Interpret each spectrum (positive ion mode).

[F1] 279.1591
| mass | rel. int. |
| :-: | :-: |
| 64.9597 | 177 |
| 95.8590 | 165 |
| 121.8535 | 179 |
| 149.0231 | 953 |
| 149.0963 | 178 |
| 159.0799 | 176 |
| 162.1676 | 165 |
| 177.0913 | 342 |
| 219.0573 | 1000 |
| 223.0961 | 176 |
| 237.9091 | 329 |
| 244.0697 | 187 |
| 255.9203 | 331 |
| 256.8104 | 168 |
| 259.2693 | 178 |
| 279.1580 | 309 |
Composition C16H23O4+; not identified further. tR 14.0 min.

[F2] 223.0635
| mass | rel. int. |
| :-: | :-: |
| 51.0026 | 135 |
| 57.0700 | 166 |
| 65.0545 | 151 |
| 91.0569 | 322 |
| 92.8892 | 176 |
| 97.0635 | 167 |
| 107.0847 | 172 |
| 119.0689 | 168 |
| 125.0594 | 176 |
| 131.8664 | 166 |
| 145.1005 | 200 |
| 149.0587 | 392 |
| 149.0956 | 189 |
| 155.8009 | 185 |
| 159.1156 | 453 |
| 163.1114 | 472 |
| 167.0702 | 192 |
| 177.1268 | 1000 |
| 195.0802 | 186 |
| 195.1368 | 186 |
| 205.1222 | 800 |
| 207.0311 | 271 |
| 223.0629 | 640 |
By mass alone: 145.1005 C11H13+, 57.0700 C4H9+. tR 12.8 min.

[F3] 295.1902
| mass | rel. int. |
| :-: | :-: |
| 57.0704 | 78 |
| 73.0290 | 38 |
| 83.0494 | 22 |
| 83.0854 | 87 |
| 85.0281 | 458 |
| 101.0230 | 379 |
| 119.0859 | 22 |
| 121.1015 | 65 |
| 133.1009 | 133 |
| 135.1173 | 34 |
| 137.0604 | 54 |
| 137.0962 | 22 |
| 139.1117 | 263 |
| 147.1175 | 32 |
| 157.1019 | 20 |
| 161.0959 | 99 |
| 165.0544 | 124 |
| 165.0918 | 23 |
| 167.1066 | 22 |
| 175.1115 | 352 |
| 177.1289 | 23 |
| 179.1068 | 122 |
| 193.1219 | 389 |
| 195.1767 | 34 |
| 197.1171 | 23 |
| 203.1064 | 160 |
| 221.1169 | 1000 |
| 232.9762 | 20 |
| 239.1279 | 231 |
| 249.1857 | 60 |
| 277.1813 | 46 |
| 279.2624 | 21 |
C17H27O4+; most likely C17H26O4 as [M+H]+. No structure assigned. Confidence 0.88. tR 13.8 min.
Assigned peaks: m/z 57.0704 C4H9+; m/z 83.0854 C6H11+; m/z 85.0281 C4H5O2+; m/z 101.0230 C4H5O3+ (loss of C13H22O); m/z 121.1015 C9H13+ (loss of C8H14O4); m/z 133.1009 C10H13+ (loss of C7H14O4); m/z 139.1117 C9H15O+ (loss of C8H12O3); m/z 161.0959 C11H13O+ (loss of C6H14O3); m/z 165.0544 C9H9O3+ (loss of C8H18O); m/z 175.1115 C12H15O+ (loss of C5H12O3); m/z 179.1068 C11H15O2+ (loss of C6H12O2); m/z 193.1219 C12H17O2+ (loss of C5H10O2); m/z 221.1169 C13H17O3+ (loss of C4H10O); m/z 239.1279 C13H19O4+ (loss of C4H8)

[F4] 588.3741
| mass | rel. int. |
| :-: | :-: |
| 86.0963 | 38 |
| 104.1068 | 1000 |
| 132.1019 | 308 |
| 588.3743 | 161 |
Candidate ion formulas, none certain: C30H54NO10+ (100% of fragment height). Assuming C30H54NO10+: fragment formulas: 132.1019 C6H14NO2+, 104.1068 C5H14NO+. tR 14.4 min.

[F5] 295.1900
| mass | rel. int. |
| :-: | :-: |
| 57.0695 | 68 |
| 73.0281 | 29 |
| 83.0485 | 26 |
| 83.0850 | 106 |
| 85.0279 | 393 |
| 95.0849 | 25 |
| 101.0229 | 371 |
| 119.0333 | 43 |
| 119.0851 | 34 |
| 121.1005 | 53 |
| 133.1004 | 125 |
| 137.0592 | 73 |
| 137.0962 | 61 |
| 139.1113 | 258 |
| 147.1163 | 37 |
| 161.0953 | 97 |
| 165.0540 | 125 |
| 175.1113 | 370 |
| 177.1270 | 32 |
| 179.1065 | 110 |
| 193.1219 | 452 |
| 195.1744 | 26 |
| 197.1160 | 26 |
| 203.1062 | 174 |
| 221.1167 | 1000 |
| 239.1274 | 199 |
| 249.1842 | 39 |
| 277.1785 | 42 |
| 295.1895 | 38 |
C17H27O4+; most likely C17H26O4 as [M+H]+. No structure assigned. Confidence 0.87. tR 12.6 min.
Assigned peaks: m/z 57.0695 C4H9+; m/z 83.0850 C6H11+; m/z 85.0279 C4H5O2+; m/z 101.0229 C4H5O3+ (loss of C13H22O); m/z 119.0333 C4H7O4+ (loss of C13H20); m/z 121.1005 C9H13+ (loss of C8H14O4); m/z 133.1004 C10H13+ (loss of C7H14O4); m/z 137.0592 C8H9O2+ (loss of C9H18O2); m/z 137.0962 C9H13O+ (loss of C8H14O3); m/z 139.1113 C9H15O+ (loss of C8H12O3); m/z 161.0953 C11H13O+ (loss of C6H14O3); m/z 165.0540 C9H9O3+ (loss of C8H18O); m/z 175.1113 C12H15O+ (loss of C5H12O3); m/z 179.1065 C11H15O2+ (loss of C6H12O2); m/z 193.1219 C12H17O2+ (loss of C5H10O2); m/z 221.1167 C13H17O3+ (loss of C4H10O); m/z 239.1274 C13H19O4+ (loss of C4H8); m/z 277.1785 C17H25O3+ (loss of H2O); m/z 295.1895 C17H27O4+ (precursor)

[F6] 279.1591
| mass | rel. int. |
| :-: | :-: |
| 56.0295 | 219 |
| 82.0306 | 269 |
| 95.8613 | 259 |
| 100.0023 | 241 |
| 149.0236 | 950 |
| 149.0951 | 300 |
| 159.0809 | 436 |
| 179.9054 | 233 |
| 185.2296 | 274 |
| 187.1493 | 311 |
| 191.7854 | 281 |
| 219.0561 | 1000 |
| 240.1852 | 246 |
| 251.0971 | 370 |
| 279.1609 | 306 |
C16H23O4+; most likely C16H22O4 as [M+H]+. No structure assigned. tR 14.9 min.

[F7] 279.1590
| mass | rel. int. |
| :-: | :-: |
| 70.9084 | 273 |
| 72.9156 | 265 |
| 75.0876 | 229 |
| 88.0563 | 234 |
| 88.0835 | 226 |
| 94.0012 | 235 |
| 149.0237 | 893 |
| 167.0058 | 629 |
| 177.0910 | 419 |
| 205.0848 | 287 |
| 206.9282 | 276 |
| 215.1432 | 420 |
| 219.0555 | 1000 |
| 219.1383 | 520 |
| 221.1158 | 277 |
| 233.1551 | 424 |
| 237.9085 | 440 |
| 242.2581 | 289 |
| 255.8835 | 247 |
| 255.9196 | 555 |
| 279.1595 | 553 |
C16H23O4+; most likely C16H22O4 as [M+H]+. No structure assigned. tR 12.8 min.

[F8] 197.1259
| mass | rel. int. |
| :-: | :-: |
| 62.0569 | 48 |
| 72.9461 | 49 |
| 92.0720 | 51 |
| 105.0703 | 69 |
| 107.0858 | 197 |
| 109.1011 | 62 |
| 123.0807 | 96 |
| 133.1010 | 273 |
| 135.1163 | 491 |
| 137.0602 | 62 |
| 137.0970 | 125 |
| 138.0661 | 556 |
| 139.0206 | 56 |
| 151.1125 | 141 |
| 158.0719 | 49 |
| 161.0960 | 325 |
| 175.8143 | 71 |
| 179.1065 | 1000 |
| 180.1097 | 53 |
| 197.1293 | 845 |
By mass alone: 138.0661 C6H8N3O+. tR 14.3 min.

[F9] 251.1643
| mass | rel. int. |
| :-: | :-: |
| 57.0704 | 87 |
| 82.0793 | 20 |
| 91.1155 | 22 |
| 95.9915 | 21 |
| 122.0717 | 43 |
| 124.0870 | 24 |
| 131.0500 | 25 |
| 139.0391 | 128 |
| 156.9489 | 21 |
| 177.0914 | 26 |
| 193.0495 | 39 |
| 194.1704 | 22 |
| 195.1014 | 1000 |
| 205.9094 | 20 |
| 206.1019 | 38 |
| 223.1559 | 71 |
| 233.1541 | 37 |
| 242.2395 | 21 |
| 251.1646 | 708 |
Tentatively 3,5-Di-Tert-Butyl-4-Hydroxybenzoic Acid, CC(C)(C)c1cc(C(=O)O)cc(C(C)(C)C)c1O or a related isomer (C15H22O3, [M+H]+). Likely class: Benzene and substituted derivatives. Confidence 0.55. tR 14.4 min.
Structure candidates for C15H22O3 [M+H]+, most likely first: 3,5-Di-Tert-Butyl-4-Hydroxybenzoic Acid, CC(C)(C)c1cc(C(=O)O)cc(C(C)(C)C)c1O, p=0.28; something else, p=0.72
Assigned peaks: m/z 57.0704 C4H9+ (loss of C11H14O3); m/z 139.0391 C7H7O3+ (loss of C8H16); m/z 195.1014 C11H15O3+ (loss of C4H8); m/z 251.1646 C15H23O3+ (precursor)

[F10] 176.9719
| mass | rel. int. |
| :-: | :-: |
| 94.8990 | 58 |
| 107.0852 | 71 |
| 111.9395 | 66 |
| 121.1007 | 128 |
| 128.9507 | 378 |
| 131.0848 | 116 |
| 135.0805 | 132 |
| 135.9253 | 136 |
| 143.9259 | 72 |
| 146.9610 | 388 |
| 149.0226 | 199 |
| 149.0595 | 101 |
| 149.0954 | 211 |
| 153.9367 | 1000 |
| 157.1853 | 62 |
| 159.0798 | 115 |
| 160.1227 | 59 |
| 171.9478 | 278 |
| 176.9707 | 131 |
Likely inorganic or metal-containing ion. Confidence 0.80. tR 13.7 min.

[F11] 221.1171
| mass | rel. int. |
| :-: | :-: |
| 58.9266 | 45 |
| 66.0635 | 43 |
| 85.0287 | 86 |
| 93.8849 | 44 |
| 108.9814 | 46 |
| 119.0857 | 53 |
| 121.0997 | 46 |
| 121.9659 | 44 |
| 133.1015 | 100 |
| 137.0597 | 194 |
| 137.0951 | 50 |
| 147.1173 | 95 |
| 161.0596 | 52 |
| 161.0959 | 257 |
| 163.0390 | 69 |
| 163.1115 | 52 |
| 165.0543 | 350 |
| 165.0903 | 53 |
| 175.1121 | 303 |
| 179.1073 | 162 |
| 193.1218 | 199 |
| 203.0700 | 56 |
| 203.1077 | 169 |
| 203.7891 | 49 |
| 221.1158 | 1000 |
C13H17O3+; most likely C13H16O3 as [M+H]+. No structure assigned. Confidence 0.73. tR 11.7 min.
Assigned peaks: m/z 85.0287 C4H5O2+ (loss of C9H12O); m/z 119.0857 C9H11+ (loss of C4H6O3); m/z 133.1015 C10H13+ (loss of C3H4O3); m/z 137.0597 C8H9O2+ (loss of C5H8O); m/z 137.0951 C9H13O+ (loss of C4H4O2); m/z 147.1173 C11H15+ (loss of C2H2O3); m/z 161.0596 C10H9O2+ (loss of C3H8O); m/z 161.0959 C11H13O+ (loss of C2H4O2); m/z 163.0390 C9H7O3+ (loss of C4H10); m/z 163.1115 C11H15O+ (loss of C2H2O2); m/z 165.0543 C9H9O3+ (loss of C4H8); m/z 165.0903 C10H13O2+ (loss of C3H4O); m/z 175.1121 C12H15O+ (loss of CH2O2); m/z 179.1073 C11H15O2+ (loss of C2H2O); m/z 193.1218 C12H17O2+ (loss of CO); m/z 221.1158 C13H17O3+ (precursor)

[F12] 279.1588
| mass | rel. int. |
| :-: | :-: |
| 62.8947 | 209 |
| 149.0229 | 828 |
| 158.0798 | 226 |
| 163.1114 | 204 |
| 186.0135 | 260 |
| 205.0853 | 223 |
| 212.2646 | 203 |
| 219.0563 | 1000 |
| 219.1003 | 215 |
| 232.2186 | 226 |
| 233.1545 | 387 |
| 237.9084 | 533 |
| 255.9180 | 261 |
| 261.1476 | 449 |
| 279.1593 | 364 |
C16H23O4+; most likely C16H22O4 as [M+H]+. No structure assigned. tR 12.3 min.

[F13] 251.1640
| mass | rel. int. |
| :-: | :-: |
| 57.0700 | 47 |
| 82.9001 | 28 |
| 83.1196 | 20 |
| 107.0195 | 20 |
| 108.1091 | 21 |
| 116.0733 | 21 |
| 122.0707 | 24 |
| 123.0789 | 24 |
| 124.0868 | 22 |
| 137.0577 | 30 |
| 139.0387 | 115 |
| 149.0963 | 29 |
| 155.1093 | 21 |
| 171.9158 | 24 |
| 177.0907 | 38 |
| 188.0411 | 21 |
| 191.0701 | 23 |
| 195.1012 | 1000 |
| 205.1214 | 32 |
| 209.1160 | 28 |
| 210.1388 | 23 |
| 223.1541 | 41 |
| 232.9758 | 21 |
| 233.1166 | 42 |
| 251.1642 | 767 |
Tentatively 3,5-Di-Tert-Butyl-4-Hydroxybenzoic Acid, CC(C)(C)c1cc(C(=O)O)cc(C(C)(C)C)c1O or a related isomer (C15H22O3, [M+H]+). Confidence 0.55. tR 12.6 min.
Structure candidates for C15H22O3 [M+H]+, most likely first: 3,5-Di-Tert-Butyl-4-Hydroxybenzoic Acid, CC(C)(C)c1cc(C(=O)O)cc(C(C)(C)C)c1O, p=0.27; something else, p=0.73
Assigned peaks: m/z 57.0700 C4H9+ (loss of C11H14O3); m/z 139.0387 C7H7O3+ (loss of C8H16); m/z 195.1012 C11H15O3+ (loss of C4H8); m/z 251.1642 C15H23O3+ (precursor)

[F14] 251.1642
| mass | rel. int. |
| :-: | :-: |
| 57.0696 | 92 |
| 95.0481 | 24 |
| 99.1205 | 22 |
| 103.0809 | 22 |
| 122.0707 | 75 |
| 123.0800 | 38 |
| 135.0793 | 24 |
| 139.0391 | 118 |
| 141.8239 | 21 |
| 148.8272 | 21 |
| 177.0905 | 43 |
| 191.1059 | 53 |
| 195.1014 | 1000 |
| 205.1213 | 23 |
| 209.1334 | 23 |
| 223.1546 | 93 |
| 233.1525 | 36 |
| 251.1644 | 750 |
Tentatively 3,5-Di-Tert-Butyl-4-Hydroxybenzoic Acid, CC(C)(C)c1cc(C(=O)O)cc(C(C)(C)C)c1O or a related isomer (C15H22O3, [M+H]+). Confidence 0.55. tR 13.4 min.
Structure candidates for C15H22O3 [M+H]+, most likely first: 3,5-Di-Tert-Butyl-4-Hydroxybenzoic Acid, CC(C)(C)c1cc(C(=O)O)cc(C(C)(C)C)c1O, p=0.28; something else, p=0.72
Assigned peaks: m/z 57.0696 C4H9+ (loss of C11H14O3); m/z 139.0391 C7H7O3+ (loss of C8H16); m/z 177.0905 C11H13O2+ (loss of C4H10O); m/z 191.1059 C12H15O2+ (loss of C3H8O); m/z 195.1014 C11H15O3+ (loss of C4H8); m/z 251.1644 C15H23O3+ (precursor)

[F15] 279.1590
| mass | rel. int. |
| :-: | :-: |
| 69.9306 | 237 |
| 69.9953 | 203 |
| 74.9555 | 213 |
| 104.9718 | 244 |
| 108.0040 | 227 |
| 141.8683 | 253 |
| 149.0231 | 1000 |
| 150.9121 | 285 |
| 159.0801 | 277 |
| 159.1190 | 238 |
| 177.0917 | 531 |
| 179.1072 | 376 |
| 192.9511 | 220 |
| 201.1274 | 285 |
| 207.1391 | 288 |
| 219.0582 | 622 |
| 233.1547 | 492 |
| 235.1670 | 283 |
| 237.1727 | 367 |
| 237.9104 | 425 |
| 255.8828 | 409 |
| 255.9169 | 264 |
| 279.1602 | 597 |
Composition C16H23O4+; not identified further. tR 11.8 min.

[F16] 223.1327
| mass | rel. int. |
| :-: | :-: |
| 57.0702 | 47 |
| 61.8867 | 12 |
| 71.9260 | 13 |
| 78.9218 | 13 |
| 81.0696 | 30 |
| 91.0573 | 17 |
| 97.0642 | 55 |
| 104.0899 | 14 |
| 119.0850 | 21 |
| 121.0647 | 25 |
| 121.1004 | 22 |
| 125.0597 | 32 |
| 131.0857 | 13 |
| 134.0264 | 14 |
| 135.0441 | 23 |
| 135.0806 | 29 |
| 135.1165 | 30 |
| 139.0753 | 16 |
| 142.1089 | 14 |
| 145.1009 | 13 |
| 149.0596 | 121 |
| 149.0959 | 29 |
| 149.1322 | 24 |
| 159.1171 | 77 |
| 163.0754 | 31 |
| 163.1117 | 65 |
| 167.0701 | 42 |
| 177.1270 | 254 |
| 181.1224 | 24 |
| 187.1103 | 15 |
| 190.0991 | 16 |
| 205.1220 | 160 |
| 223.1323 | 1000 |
C13H19O3+; most likely C13H18O3 as [M+H]+. No structure assigned. A better scan would help confirm this. Confidence 0.86. tR 12.7 min.
Structure candidates for C13H18O3 [M+H]+, most likely first: CC1(C)CC(=O)C2=C(C1)OC1(C)OCCC21, p=0.07; 4,4,7,7-tetramethyl-6,8-dihydro-3H-chromene-2,5-dione, CC1(C)CC(=O)C2=C(C1)OC(=O)CC2(C)C, p=0.06; something else, p=0.87
Assigned peaks: m/z 57.0702 C4H9+ (loss of C9H10O3); m/z 81.0696 C6H9+ (loss of C7H10O3); m/z 97.0642 C6H9O+ (loss of C7H10O2); m/z 119.0850 C9H11+ (loss of C4H8O3); m/z 121.0647 C8H9O+ (loss of C5H10O2); m/z 121.1004 C9H13+ (loss of C4H6O3); m/z 125.0597 C7H9O2+ (loss of C6H10O); m/z 131.0857 C10H11+ (loss of C3H8O3); m/z 135.0441 C8H7O2+ (loss of C5H12O); m/z 135.0806 C9H11O+ (loss of C4H8O2); m/z 135.1165 C10H15+ (loss of C3H4O3); m/z 139.0753 C8H11O2+ (loss of C5H8O); m/z 145.1009 C11H13+ (loss of C2H6O3); m/z 149.0596 C9H9O2+ (loss of C4H10O); m/z 149.0959 C10H13O+ (loss of C3H6O2); m/z 149.1322 C11H17+ (loss of C2H2O3); m/z 159.1171 C12H15+ (loss of CH2O2 + H2O); m/z 163.0754 C10H11O2+ (loss of C3H8O); m/z 163.1117 C11H15O+ (loss of C2H4O2); m/z 167.0701 C9H11O3+ (loss of C4H8); m/z 177.1270 C12H17O+ (loss of CH2O2); m/z 181.1224 C11H17O2+ (loss of C2H2O); m/z 205.1220 C13H17O2+ (loss of H2O); m/z 223.1323 C13H19O3+ (precursor)

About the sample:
Acquired on: LTQ Orbitrap Elite
Run type: blank
Study: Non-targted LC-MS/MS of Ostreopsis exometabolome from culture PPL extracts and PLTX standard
